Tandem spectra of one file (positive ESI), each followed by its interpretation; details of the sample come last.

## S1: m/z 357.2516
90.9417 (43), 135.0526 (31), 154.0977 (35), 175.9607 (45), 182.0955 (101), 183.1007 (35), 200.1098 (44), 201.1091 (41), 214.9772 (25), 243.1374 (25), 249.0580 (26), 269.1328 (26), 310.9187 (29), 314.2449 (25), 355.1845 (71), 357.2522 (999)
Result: Mass differences fit HNCO to 314.2449. By mass alone: 154.0977 C7H12N3O+. Retention time: 325 s.

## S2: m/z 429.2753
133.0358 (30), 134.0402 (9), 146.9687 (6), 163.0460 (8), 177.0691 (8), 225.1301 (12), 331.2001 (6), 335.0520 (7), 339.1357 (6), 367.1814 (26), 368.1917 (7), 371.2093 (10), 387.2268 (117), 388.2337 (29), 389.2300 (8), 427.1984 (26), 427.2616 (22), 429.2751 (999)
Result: Ion formula probably C25H37N2O4+. Retention time: 247 s.

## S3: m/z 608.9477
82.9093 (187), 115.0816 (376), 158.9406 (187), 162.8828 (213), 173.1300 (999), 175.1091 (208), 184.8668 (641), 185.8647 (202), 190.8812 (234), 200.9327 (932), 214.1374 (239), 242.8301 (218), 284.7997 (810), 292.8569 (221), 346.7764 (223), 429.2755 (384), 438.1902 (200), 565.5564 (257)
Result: Likely inorganic or metal-containing ion. Retention time: 554 s.

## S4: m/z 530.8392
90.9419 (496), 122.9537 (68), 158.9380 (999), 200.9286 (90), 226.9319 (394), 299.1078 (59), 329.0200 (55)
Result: Likely inorganic or metal-containing ion. Retention time: 644 s.

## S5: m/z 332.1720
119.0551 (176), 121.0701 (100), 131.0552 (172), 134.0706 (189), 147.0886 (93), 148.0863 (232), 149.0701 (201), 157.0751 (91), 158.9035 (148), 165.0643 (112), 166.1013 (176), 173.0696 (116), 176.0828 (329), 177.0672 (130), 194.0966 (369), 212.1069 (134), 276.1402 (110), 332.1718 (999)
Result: By mass alone: 148.0863 C8H10N3+. Retention time: 304 s.

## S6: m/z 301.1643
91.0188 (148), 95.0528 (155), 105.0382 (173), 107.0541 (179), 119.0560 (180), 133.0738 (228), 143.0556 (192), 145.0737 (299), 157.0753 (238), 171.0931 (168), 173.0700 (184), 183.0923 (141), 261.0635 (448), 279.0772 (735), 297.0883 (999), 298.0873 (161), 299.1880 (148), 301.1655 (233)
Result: Not annotated. Retention time: 294 s.

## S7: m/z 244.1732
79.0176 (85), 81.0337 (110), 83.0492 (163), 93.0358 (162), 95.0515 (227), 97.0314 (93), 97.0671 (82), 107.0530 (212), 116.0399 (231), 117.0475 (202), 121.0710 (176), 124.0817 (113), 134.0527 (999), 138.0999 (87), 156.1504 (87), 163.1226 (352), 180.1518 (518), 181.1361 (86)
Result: By mass alone: 83.0492 C5H7O+. Retention time: 156 s.

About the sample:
Acquired on: maXis
Study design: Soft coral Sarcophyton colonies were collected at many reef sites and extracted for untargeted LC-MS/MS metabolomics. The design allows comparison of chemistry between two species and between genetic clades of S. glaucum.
Run type: blank
Method: C18 reverse phase, ESI positive, maXis
Dataset: Sarcophyton coral samples from Palau
Repository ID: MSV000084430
